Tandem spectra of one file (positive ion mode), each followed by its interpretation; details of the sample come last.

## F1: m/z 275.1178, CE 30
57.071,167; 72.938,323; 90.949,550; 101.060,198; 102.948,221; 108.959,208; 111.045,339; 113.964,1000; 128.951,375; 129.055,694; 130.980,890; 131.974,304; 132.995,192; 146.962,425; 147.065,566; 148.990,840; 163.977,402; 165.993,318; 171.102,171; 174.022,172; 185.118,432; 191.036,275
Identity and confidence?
Probably not a sample metabolite as such: iron adduct ion, FeC11H25NO3+. (p = 0.91). RT = 1355 s

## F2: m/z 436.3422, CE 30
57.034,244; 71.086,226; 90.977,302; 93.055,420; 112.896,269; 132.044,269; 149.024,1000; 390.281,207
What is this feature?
Ion formula probably C26H46NO4+. (p = 0.74). RT = 1357 s.
Fragment ions: 149.024 C8H5O3+; 93.055 C3H9O3+; 71.086 C5H11+; 57.034 C3H5O+

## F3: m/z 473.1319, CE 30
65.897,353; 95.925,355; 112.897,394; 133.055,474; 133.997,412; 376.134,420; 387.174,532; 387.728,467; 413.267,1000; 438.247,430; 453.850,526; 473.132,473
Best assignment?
Ion formula C21H26KN2O8+; adduct and structure open. Another ion of the same compound would help confirm this. Some main peaks are unassigned, so the spectrum may be mixed. RT = 1357 s

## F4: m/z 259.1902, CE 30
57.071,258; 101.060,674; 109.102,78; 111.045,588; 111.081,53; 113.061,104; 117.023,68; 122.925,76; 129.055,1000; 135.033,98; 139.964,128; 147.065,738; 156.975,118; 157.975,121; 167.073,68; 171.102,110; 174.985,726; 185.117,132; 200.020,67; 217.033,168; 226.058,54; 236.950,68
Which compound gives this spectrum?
Tentatively dibutyladipate, CCCCOC(=O)CCCCC(=O)OCCCC (C14H26O4, [M+H]+). (p = 0.55). RT = 1362 s.
Fragment ions: 185.117 C10H17O3+; 171.102 C9H15O3+; 147.065 C6H11O4+; 129.055 C6H9O3+; 113.061 C6H9O2+; 111.081 C7H11O+; 111.045 C6H7O2+; 109.102 C8H13+; 101.060 C5H9O2+; 57.071 C4H9+
Chance of each structure for C14H26O4 [M+H]+: 55% dibutyladipate, CCCCOC(=O)CCCCC(=O)OCCCC; 19% Diisobutyl adipate, CC(C)COC(=O)CCCCC(=O)OCC(C)C; 26% not listed

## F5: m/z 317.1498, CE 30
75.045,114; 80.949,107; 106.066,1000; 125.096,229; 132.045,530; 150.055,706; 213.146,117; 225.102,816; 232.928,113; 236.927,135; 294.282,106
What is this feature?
C17H21N2O4+; most likely C17H20N2O4 as [M+H]+. No structure assigned. (p = 0.72). RT = 1364 s.
Fragment ions: 225.102 C14H13N2O+; 150.055 C8H8NO2+; 132.045 C8H6NO+; 125.096 C8H13O+; 106.066 C7H8N+; 75.045 C3H7O2+
Chance of each structure for C17H20N2O4 [M+H]+: 18% Nc1ccc(Cc2ccc(NC(=O)OCC(O)CO)cc2)cc1 (in silico); 82% not listed

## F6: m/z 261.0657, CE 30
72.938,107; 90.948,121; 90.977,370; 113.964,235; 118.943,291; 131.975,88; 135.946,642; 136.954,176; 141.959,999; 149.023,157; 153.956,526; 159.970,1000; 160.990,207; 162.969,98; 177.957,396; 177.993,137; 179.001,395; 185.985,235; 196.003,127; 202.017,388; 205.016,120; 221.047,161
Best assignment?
Probably not a sample metabolite as such: iron adduct ion, FeC9H19NO4+. (p = 0.83). RT = 1365 s

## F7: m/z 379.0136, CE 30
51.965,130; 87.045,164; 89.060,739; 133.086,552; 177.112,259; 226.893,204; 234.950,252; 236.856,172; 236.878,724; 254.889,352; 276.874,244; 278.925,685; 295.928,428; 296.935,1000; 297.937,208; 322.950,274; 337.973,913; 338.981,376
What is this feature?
Likely inorganic or metal-containing ion. (p = 0.80). RT = 1369 s

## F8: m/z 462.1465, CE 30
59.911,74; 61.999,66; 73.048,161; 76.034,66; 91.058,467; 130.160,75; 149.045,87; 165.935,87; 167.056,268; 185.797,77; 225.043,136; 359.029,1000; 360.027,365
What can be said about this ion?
Likely siloxane background ion. (p = 0.95). RT = 1378 s

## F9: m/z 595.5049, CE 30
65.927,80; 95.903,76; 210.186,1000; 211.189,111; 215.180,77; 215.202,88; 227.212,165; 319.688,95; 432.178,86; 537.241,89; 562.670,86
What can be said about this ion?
Candidate ion formulas, none certain: C35H67N2O5+ 0.21. RT = 1379 s

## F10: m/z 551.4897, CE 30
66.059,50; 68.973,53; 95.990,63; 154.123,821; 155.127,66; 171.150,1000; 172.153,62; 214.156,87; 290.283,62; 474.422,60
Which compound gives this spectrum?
Candidate ion formulas, none certain: C32H63N4O3+ 0.57. The first would be C32H62N4O3 as [M+H]+. Under C32H63N4O3+: peaks explained: 214.156 C10H20N3O2+, 171.150 C9H19N2O+, 154.123 C9H16NO+. RT = 1382 s

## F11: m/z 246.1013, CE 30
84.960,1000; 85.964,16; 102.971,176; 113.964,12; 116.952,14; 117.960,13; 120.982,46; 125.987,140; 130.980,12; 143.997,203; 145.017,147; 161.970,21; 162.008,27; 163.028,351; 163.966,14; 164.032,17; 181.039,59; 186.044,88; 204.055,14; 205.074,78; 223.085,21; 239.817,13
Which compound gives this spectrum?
Probably not a sample metabolite as such: calcium adduct ion, CaC9H20NO4+. (p = 0.85). RT = 1384 s

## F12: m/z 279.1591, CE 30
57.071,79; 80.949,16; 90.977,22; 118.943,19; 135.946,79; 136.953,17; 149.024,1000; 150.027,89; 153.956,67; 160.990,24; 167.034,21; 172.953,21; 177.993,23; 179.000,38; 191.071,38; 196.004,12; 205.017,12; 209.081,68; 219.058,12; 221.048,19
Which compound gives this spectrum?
C16H23O4+; most likely C16H22O4 as [M+H]+. No structure assigned. This scan alone may not settle the call. (p = 0.93). RT = 1390 s.
Fragment ions: 209.081 C11H13O4+; 149.024 C8H5O3+; 57.071 C4H9+
Chance of each structure for C16H22O4 [M+H]+: 30% Dibutyl phthalate, CCCCOC(=O)c1ccccc1C(=O)OCCCC; 8% Diisobutyl phthalate, CC(C)COC(=O)c1ccccc1C(=O)OCC(C)C; 62% not listed

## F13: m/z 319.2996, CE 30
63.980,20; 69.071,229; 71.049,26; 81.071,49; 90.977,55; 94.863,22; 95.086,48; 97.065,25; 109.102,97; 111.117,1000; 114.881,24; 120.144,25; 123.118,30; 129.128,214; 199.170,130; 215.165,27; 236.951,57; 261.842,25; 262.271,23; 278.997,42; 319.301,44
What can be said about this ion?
Ion formula probably C22H39O+. (p = 0.85). RT = 1390 s.
Fragment ions: 319.301 C22H39O+ (precursor); 129.128 C8H17O+; 111.117 C8H15+; 109.102 C8H13+; 95.086 C7H11+; 81.071 C6H9+; 69.071 C5H9+

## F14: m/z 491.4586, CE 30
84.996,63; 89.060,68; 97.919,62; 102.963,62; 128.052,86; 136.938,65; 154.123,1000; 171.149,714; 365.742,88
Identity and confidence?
C31H59N2O2+; most likely C31H58N2O2 as [M+H]+. No structure assigned. (p = 0.84). RT = 1390 s.
Fragment ions: 171.149 C9H19N2O+; 154.123 C9H16NO+

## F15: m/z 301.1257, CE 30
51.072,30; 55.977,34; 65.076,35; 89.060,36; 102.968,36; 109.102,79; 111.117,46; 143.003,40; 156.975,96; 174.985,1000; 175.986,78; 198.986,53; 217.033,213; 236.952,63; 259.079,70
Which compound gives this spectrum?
Candidate ion formulas, none certain: C18H21O2S+ 0.53; C12H22NaO7+ 0.44. Under C18H21O2S+: fragments: 259.079 C15H15O2S+, 217.033 C12H9O2S+, 111.117 C8H15+, 109.102 C8H13+. RT = 1392 s

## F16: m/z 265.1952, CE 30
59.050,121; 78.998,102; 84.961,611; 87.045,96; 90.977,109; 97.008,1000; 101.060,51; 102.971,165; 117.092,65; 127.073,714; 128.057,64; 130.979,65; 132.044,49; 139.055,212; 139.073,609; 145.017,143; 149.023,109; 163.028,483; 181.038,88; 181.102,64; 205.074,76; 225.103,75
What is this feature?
Not annotated. The spectrum may be mixed. RT = 1392 s

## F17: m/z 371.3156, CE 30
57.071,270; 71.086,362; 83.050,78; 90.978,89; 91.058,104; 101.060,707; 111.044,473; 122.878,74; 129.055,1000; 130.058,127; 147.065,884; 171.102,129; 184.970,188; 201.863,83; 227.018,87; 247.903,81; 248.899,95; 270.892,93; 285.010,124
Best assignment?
Likely Di(2-ethylhexyl) adipate, CCCCC(CC)COC(=O)CCCCC(=O)OCC(CC)CCCC (C22H42O4, [M+H]+). (p = 0.86). RT = 1395 s.
Fragment ions: 171.102 C9H15O3+; 147.065 C6H11O4+; 129.055 C6H9O3+; 111.044 C6H7O2+; 101.060 C5H9O2+; 83.050 C5H7O+; 71.086 C5H11+; 57.071 C4H9+ from *CCCC
Chance of each structure for C22H42O4 [M+H]+: 86% Di(2-ethylhexyl) adipate, CCCCC(CC)COC(=O)CCCCC(=O)OCC(CC)CCCC; 14% not listed

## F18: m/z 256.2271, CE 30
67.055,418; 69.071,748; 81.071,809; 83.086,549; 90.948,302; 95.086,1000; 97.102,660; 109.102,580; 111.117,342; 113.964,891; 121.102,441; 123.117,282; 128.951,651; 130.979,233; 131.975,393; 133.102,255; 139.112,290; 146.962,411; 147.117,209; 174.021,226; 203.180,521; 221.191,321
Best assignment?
C15H30NO2+; most likely C15H26O2 as [M+NH4]+. No structure assigned. (p = 0.84). RT = 1396 s.
Fragment ions: 221.191 C15H25O+; 203.180 C15H23+; 139.112 C9H15O+; 133.102 C10H13+; 123.117 C9H15+; 121.102 C9H13+; 111.117 C8H15+; 109.102 C8H13+; 97.102 C7H13+; 95.086 C7H11+; 83.086 C6H11+; 81.071 C6H9+; 69.071 C5H9+; 67.055 C5H7+

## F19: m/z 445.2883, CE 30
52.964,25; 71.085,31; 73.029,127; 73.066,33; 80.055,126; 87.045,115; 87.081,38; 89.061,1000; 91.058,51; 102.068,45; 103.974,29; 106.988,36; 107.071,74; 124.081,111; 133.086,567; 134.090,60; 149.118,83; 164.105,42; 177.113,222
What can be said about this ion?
No annotation. RT = 1397 s

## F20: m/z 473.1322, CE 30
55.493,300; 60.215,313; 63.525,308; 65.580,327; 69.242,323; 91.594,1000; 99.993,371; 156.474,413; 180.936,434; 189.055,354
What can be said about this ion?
Ion formula C21H26KN2O8+; adduct and structure open. Another ion of the same compound would help confirm this. Some main peaks are unassigned, so the spectrum may be mixed. RT = 1398 s

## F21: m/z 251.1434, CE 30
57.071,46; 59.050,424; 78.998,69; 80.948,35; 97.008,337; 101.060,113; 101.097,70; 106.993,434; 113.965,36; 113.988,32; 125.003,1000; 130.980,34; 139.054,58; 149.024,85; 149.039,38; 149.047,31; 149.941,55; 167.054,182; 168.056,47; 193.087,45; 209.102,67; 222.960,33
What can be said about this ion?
Not annotated. RT = 1398 s

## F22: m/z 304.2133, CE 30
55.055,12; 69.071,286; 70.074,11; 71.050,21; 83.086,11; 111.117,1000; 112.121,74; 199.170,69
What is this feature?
No annotation. The spectrum may be mixed. RT = 1401 s

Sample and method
Study organism: Reticulitermes speratus
Instrument: Q Exactive
Sample: organism: Reticulitermes speratus; isolate: SMC_MT552; tissue: Soldier midgut content
